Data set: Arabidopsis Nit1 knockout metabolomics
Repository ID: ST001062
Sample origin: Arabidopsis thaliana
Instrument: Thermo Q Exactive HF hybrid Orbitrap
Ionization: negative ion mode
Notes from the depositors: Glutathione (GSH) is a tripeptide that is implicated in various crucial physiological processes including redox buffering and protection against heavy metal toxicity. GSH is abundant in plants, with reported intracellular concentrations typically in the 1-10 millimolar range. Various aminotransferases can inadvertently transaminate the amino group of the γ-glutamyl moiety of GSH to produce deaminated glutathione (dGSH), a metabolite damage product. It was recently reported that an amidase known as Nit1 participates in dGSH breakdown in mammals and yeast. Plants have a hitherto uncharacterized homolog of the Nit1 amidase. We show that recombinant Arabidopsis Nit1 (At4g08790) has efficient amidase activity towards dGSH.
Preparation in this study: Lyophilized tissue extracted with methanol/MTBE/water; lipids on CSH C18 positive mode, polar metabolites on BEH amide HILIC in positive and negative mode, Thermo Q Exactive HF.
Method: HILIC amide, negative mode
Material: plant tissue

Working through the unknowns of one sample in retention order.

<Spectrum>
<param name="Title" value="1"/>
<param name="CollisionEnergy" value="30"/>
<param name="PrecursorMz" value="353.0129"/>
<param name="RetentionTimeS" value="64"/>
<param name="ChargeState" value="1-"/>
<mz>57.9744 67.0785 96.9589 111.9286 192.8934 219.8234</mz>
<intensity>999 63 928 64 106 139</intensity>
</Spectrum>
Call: Reads as inorganic or metal-containing ion. Estimated probability 0.65.

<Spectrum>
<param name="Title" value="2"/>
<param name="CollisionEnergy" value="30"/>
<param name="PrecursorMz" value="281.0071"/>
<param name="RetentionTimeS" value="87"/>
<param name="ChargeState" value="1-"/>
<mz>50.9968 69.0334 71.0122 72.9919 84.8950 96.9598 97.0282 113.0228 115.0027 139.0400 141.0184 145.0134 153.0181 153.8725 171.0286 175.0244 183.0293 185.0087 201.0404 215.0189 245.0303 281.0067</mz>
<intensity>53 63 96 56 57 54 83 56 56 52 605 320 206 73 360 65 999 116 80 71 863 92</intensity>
<ion>"" "C4H5O-" "C3H3O2-" "C2HO3-" "" "" "C5H5O2-" "C5H5O3-" "C4H3O4-" "C7H7O3-" "C6H5O4-" "C5H5O5-" "C7H5O4-" "" "C7H7O5-" "C6H7O6-" "C8H7O5- (CH3ClO3 lost)" "C7H5O6- (C2H5ClO2 lost)" "C8H9O6- (CHClO2 lost)" "C8H7O7- (CH3ClO lost)" "" "C9H10ClO8- precursor"</ion>
</Spectrum>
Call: C9H10ClO8-; most likely C9H10O8 as [M+Cl]-. No structure assigned. This ion alone may not settle the call. Estimated probability 0.89.

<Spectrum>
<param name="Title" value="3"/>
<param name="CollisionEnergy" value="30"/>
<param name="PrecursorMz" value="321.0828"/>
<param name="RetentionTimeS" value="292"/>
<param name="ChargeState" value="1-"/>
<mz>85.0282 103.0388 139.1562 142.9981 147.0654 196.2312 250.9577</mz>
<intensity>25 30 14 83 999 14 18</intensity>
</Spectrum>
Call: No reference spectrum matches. Ranked ion formulas (unconfirmed): C12H17O10-, score 0.81. Top candidate: [M-H]- of C12H18O10. Assuming C12H17O10-: fragment formulas: 147.0654 C6H11O4-, 142.9981 C5H3O5-.

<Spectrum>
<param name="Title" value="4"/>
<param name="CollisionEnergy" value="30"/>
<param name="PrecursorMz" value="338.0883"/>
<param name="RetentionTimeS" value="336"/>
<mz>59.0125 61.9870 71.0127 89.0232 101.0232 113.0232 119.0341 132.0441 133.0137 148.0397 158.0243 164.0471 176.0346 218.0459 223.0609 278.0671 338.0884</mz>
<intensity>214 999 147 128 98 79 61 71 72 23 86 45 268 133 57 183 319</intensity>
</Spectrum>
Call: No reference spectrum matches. No formula scored well. Neutral losses: C6H10O5 to 176.0346. By mass alone: 89.0232 C3H5O3-, 71.0127 C3H3O2-, 59.0125 C2H3O2-.

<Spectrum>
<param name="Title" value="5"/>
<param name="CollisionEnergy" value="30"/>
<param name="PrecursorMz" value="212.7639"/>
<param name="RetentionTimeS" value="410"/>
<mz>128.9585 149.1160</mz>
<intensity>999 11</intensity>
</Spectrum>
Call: Reads as inorganic or metal-containing ion. Estimated probability 0.80. The spectrum may be mixed.

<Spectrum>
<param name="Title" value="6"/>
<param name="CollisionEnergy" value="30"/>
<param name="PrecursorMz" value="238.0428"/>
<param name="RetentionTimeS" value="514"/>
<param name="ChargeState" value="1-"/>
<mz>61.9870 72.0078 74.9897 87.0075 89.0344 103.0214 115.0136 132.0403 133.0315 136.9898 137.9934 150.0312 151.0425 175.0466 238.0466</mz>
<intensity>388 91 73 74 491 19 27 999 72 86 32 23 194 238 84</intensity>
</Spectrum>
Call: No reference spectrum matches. No formula scored well. By mass alone: 87.0075 C3H3O3-, 72.0078 C2H2NO2-.

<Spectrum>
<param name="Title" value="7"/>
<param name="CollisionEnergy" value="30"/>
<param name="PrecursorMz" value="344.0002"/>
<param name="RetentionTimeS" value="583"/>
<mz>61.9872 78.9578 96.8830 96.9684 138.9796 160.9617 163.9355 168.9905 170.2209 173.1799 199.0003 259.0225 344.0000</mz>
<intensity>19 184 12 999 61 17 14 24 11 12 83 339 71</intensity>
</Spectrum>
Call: Reads as inorganic or metal-containing ion. Estimated probability 0.80.

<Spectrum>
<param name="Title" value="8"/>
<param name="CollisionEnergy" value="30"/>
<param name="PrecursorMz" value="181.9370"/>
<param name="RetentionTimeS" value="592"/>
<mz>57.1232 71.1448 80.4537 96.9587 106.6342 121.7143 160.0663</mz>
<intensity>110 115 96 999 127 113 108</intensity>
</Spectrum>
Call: Reads as inorganic or metal-containing ion. A better scan would help confirm this. Estimated probability 0.78.

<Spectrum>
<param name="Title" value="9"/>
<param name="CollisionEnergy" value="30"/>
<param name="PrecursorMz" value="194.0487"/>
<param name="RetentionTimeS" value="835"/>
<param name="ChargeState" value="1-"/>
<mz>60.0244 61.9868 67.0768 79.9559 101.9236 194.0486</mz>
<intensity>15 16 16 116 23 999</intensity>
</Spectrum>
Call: Ion formula probably C6H12NO4S-. Estimated probability 0.52.
